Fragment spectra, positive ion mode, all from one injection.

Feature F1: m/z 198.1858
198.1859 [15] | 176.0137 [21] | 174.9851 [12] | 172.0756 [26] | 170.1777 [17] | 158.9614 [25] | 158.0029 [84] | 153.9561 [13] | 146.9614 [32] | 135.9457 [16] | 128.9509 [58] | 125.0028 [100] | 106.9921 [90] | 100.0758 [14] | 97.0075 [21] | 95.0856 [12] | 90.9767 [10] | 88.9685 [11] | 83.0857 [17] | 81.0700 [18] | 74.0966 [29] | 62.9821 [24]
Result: The ion is C12H24NO+. This scan alone may not settle the call. Much of the strong signal is not assigned to this ion. Retention time: 3.8 min.

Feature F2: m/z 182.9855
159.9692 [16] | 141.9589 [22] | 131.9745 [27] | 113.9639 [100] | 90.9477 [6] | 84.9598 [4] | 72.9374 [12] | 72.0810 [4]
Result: Reads as inorganic or metal-containing ion. Retention time: 3.9 min.

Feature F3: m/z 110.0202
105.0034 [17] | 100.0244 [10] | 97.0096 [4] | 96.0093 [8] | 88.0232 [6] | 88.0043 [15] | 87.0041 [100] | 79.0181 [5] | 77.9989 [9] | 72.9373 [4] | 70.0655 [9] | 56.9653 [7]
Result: Reads as magnesium adduct ion (MgC2H4N3O+). Retention time: 3.9 min.

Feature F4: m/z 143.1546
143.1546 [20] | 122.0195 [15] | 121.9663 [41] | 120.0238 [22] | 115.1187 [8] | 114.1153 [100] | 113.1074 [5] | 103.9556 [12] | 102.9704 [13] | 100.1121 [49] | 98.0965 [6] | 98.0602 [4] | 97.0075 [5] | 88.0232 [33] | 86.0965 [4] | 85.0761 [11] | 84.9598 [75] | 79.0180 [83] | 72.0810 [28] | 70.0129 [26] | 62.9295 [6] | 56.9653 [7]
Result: Ion C8H19N2+, likely [M+H]+ of C8H18N2; structure open. Much of the strong signal is not assigned to this ion. Retention time: 3.9 min.

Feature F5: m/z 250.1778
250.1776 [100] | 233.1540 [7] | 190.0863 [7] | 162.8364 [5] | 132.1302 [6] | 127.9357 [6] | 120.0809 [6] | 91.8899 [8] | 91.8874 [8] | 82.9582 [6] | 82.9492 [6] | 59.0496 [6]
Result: The ion is C13H25NNaO2+. Another ion of the same compound would help confirm this. Retention time: 4.0 min.

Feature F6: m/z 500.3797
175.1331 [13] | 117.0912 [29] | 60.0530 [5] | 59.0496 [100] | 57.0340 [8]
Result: Likely PPG (8), CC(O)COC(C)COC(C)COC(C)COC(C)COC(C)COC(C)COC(C)CO (C24H50O9, [M+NH4]+). Likely class: Organooxygen compounds. Retention time: 4.0 min.
Possible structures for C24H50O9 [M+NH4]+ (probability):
  PPG (8), CC(O)COC(C)COC(C)COC(C)COC(C)COC(C)COC(C)COC(C)CO, p=0.71
  CC(O)COC(C)COC(C)COC(C)COCC(C)OCC(C)OCC(C)OCC(C)O, p=0.06
  something else, p=0.23
Peak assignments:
  57.0340 = C3H5O+
  59.0496 = C3H7O+
  117.0912 = C6H13O2+
  175.1331 = C9H19O3+

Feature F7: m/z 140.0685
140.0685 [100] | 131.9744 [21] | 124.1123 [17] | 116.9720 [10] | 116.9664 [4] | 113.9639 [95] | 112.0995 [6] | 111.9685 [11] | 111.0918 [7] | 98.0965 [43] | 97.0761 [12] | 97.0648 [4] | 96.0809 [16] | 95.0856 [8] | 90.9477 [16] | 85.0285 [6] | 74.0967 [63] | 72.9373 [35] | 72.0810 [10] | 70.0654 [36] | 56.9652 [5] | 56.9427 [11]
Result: Low-mass fragments fit 72.0810 C4H10N+, 70.0654 C4H8N+. Commonly read as 70.0654 (proline immonium), though other structures fit. Retention time: 4.0 min.

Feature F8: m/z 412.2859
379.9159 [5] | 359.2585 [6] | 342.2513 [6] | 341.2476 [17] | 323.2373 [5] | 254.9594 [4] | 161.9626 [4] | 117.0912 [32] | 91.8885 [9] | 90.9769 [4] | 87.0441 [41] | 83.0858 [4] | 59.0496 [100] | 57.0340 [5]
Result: Ion C26H38NO3+, likely [M+H-2H2O]+ of C26H41NO5; structure open. This scan alone may not settle the call. Retention time: 4.0 min.
Peak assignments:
  57.0340 = C3H5O+
  59.0496 = C3H7O+
  83.0858 = C6H11+
  87.0441 = C4H7O2+
  117.0912 = C6H13O2+
  323.2373 = C23H31O+ (C3H7NO2 lost)
  341.2476 = C23H33O2+ (C3H5NO lost)
  359.2585 = C23H35O3+ (C3H3N lost)

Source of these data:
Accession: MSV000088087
